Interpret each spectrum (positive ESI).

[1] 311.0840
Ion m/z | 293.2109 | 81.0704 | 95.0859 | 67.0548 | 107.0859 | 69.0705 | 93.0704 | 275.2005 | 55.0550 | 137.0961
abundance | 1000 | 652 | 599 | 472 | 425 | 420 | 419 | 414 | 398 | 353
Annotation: Fragments with one fitting formula: 107.0859 C8H11+, 95.0859 C7H11+, 81.0704 C6H9+, 69.0705 C5H9+, 67.0548 C5H7+. No formula scored well. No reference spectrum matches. It comes off at 5.8 min.

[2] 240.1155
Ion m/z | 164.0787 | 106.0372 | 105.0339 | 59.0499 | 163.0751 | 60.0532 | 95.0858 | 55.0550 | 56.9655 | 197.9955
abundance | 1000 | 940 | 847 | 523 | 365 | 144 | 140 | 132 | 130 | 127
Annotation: Fragments with one fitting formula: 95.0858 C7H11+, 59.0499 C3H7O+, 55.0550 C4H7+. No formula scored well. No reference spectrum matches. It comes off at 5.8 min.

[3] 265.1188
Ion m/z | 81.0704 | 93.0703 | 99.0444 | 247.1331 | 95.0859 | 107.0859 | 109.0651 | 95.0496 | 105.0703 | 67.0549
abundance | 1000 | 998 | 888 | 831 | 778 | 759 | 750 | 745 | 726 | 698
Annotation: Ion formula probably C13H17N2O4+. A better scan would help confirm this. It comes off at 5.8 min.
Candidates for C13H16N2O4 [M+H]+, with the chance of each: Phenylacetylglutamine, NC(=O)CCC(NC(=O)Cc1ccccc1)C(=O)O, p=18%; not listed, p=82%

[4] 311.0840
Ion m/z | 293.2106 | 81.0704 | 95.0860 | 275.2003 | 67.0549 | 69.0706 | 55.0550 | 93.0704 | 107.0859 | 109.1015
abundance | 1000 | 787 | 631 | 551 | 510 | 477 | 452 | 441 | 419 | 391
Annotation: Fragments with one fitting formula: 95.0860 C7H11+, 81.0704 C6H9+, 69.0706 C5H9+, 67.0549 C5H7+, 55.0550 C4H7+. No formula scored well. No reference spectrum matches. It comes off at 5.9 min.

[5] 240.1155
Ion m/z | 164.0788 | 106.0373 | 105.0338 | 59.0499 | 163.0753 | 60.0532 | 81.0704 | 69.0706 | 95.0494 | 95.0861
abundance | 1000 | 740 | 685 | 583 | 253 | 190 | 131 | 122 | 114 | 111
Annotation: Fragments with one fitting formula: 95.0861 C7H11+, 81.0704 C6H9+, 69.0706 C5H9+, 59.0499 C3H7O+. No formula scored well. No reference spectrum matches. It comes off at 5.9 min.

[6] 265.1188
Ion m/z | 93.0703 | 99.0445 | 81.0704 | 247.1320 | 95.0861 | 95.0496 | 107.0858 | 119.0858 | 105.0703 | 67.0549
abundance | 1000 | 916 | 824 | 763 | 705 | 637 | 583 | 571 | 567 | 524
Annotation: Ion formula probably C13H17N2O4+. A better scan would help confirm this. It comes off at 5.9 min.
Candidates for C13H16N2O4 [M+H]+, with the chance of each: Phenylacetylglutamine, NC(=O)CCC(NC(=O)Cc1ccccc1)C(=O)O, p=18%; not listed, p=82%

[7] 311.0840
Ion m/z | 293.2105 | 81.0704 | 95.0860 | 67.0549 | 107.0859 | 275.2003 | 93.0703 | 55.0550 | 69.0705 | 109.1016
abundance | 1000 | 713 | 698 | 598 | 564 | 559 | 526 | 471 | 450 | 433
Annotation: Fragments with one fitting formula: 107.0859 C8H11+, 95.0860 C7H11+, 93.0703 C7H9+, 81.0704 C6H9+, 67.0549 C5H7+. No formula scored well. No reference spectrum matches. It comes off at 5.9 min.

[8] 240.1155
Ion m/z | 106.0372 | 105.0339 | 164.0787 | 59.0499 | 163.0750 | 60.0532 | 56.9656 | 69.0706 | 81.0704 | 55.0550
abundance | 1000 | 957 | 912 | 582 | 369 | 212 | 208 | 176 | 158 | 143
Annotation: Fragments with one fitting formula: 81.0704 C6H9+, 69.0706 C5H9+, 59.0499 C3H7O+, 55.0550 C4H7+. No formula scored well. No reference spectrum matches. It comes off at 5.9 min.

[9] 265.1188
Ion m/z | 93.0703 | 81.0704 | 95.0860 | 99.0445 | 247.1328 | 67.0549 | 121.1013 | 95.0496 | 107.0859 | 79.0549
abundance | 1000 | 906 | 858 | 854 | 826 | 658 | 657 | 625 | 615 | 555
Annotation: Ion formula probably C13H17N2O4+. A better scan would help confirm this. It comes off at 5.9 min.
Candidates for C13H16N2O4 [M+H]+, with the chance of each: Phenylacetylglutamine, NC(=O)CCC(NC(=O)Cc1ccccc1)C(=O)O, p=18%; not listed, p=82%

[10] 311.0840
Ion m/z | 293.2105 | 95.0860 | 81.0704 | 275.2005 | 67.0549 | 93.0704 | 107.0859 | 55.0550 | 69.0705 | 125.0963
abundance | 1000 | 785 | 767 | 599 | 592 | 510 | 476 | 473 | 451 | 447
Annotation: Fragments with one fitting formula: 107.0859 C8H11+, 95.0860 C7H11+, 93.0704 C7H9+, 81.0704 C6H9+, 67.0549 C5H7+. No formula scored well. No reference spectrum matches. It comes off at 5.9 min.

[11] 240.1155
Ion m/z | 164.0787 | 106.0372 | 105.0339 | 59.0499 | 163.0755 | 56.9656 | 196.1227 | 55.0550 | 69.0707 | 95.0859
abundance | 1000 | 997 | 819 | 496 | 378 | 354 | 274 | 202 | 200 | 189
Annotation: Fragments with one fitting formula: 95.0859 C7H11+, 69.0707 C5H9+, 59.0499 C3H7O+, 55.0550 C4H7+. No formula scored well. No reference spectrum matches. It comes off at 5.9 min.

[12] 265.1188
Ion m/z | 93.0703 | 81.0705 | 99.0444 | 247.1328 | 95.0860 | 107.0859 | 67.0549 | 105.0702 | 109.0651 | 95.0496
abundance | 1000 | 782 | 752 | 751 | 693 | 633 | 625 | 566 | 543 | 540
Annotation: Ion formula probably C13H17N2O4+. A better scan would help confirm this. It comes off at 5.9 min.
Candidates for C13H16N2O4 [M+H]+, with the chance of each: Phenylacetylglutamine, NC(=O)CCC(NC(=O)Cc1ccccc1)C(=O)O, p=18%; not listed, p=82%

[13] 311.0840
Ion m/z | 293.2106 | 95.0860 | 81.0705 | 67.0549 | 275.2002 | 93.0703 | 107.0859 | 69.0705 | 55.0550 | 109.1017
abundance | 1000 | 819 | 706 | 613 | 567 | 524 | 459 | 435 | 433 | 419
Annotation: Fragments with one fitting formula: 107.0859 C8H11+, 95.0860 C7H11+, 93.0703 C7H9+, 81.0705 C6H9+, 67.0549 C5H7+. No formula scored well. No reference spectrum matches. It comes off at 5.9 min.

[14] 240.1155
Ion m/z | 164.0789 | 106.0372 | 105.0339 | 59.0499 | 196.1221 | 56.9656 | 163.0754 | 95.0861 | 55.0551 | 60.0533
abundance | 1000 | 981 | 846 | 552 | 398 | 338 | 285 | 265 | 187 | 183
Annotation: Fragments with one fitting formula: 95.0861 C7H11+, 59.0499 C3H7O+, 55.0551 C4H7+. No formula scored well. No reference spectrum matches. It comes off at 5.9 min.

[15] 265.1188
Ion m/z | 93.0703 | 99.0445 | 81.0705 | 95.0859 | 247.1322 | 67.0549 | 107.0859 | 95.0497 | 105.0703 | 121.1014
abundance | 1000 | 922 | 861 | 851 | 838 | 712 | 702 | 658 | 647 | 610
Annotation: Ion formula probably C13H17N2O4+. A better scan would help confirm this. It comes off at 5.9 min.
Candidates for C13H16N2O4 [M+H]+, with the chance of each: Phenylacetylglutamine, NC(=O)CCC(NC(=O)Cc1ccccc1)C(=O)O, p=18%; not listed, p=82%

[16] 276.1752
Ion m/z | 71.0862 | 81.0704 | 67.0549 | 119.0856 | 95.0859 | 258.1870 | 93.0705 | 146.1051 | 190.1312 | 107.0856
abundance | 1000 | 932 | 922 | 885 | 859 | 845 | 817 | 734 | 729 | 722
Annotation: Ion formula probably C20H22N+. It comes off at 5.9 min.

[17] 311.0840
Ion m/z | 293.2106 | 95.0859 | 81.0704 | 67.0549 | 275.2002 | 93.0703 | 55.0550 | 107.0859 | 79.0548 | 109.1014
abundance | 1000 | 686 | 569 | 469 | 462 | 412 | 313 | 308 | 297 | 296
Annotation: Fragments with one fitting formula: 95.0859 C7H11+, 93.0703 C7H9+, 81.0704 C6H9+, 67.0549 C5H7+, 55.0550 C4H7+. No formula scored well. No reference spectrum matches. It comes off at 5.9 min.

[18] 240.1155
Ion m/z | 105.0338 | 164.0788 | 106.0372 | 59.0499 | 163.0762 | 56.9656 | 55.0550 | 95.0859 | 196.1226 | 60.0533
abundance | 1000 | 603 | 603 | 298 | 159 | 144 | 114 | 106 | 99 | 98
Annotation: Fragments with one fitting formula: 95.0859 C7H11+, 59.0499 C3H7O+, 55.0550 C4H7+. No formula scored well. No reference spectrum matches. It comes off at 5.9 min.

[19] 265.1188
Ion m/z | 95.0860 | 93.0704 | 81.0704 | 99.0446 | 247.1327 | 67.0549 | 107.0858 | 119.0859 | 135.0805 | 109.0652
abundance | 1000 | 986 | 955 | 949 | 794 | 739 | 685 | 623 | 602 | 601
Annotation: Ion formula probably C13H17N2O4+. A better scan would help confirm this. It comes off at 5.9 min.
Candidates for C13H16N2O4 [M+H]+, with the chance of each: Phenylacetylglutamine, NC(=O)CCC(NC(=O)Cc1ccccc1)C(=O)O, p=18%; not listed, p=82%

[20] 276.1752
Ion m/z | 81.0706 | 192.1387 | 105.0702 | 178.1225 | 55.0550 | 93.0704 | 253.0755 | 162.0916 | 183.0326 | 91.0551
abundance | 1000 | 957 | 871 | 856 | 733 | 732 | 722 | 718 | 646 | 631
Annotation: Composition C20H22N+; not identified further. A better scan would help confirm this. It comes off at 5.9 min.

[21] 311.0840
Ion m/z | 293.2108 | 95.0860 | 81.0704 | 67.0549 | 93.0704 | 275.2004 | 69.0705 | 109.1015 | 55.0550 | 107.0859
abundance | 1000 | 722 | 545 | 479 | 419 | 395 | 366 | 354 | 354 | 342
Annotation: Fragments with one fitting formula: 95.0860 C7H11+, 93.0704 C7H9+, 81.0704 C6H9+, 69.0705 C5H9+, 67.0549 C5H7+. No formula scored well. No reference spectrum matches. It comes off at 5.9 min.

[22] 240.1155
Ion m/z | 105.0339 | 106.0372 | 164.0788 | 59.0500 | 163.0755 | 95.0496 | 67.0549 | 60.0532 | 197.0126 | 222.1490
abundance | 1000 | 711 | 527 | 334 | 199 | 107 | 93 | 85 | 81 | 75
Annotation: Fragments with one fitting formula: 67.0549 C5H7+, 59.0500 C3H7O+. No formula scored well. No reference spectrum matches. It comes off at 5.9 min.

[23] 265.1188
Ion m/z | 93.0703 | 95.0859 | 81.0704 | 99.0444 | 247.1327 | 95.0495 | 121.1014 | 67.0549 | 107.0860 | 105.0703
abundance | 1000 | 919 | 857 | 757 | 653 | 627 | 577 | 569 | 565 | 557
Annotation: Ion formula probably C13H17N2O4+. A better scan would help confirm this. It comes off at 5.9 min.
Candidates for C13H16N2O4 [M+H]+, with the chance of each: Phenylacetylglutamine, NC(=O)CCC(NC(=O)Cc1ccccc1)C(=O)O, p=18%; not listed, p=82%

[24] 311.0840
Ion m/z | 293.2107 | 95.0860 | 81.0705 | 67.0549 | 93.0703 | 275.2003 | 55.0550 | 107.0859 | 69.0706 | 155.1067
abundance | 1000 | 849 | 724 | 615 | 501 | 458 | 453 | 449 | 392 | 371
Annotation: Fragments with one fitting formula: 95.0860 C7H11+, 93.0703 C7H9+, 81.0705 C6H9+, 67.0549 C5H7+, 55.0550 C4H7+. No formula scored well. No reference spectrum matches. It comes off at 5.9 min.

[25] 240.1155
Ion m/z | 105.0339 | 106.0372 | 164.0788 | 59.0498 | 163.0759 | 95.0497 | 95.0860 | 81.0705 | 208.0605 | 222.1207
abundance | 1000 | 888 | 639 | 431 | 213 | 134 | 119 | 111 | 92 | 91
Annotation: Fragments with one fitting formula: 95.0860 C7H11+, 95.0497 C6H7O+, 81.0705 C6H9+, 59.0498 C3H7O+. No formula scored well. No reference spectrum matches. It comes off at 5.9 min.

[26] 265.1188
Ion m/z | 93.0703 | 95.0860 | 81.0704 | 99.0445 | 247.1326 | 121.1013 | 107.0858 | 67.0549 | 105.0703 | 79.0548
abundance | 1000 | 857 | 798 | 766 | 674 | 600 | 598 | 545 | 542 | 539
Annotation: Ion formula probably C13H17N2O4+. A better scan would help confirm this. It comes off at 5.9 min.
Candidates for C13H16N2O4 [M+H]+, with the chance of each: Phenylacetylglutamine, NC(=O)CCC(NC(=O)Cc1ccccc1)C(=O)O, p=18%; not listed, p=82%

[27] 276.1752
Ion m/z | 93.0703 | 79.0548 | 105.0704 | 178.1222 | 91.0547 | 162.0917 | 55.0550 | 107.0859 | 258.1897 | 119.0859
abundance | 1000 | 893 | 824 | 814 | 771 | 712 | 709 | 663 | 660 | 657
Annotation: Ion formula probably C20H22N+. It comes off at 5.9 min.

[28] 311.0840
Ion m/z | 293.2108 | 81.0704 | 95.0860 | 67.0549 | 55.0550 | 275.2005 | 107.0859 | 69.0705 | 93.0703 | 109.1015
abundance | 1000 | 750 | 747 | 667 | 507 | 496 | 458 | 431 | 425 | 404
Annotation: Fragments with one fitting formula: 107.0859 C8H11+, 95.0860 C7H11+, 81.0704 C6H9+, 67.0549 C5H7+, 55.0550 C4H7+. No formula scored well. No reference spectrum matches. It comes off at 5.9 min.

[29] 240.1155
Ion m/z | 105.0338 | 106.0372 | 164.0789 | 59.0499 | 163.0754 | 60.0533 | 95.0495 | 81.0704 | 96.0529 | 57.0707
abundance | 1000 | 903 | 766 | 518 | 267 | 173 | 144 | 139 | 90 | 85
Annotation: Fragments with one fitting formula: 81.0704 C6H9+, 59.0499 C3H7O+, 57.0707 C4H9+. No formula scored well. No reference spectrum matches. It comes off at 5.9 min.

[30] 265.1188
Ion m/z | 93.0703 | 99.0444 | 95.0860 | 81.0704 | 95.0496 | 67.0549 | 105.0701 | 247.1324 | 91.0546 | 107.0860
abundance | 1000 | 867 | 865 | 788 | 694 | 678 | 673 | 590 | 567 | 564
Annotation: Ion formula probably C13H17N2O4+. A better scan would help confirm this. It comes off at 5.9 min.
Candidates for C13H16N2O4 [M+H]+, with the chance of each: Phenylacetylglutamine, NC(=O)CCC(NC(=O)Cc1ccccc1)C(=O)O, p=18%; not listed, p=82%

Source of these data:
Source given for the study: chemicals
Instrument: Q Exactive Plus
Dose: 1 uM
Time: 10080 min
Material: carnitine
Setting: Metal surface
Dataset: Swabbing Project Massive Documents data
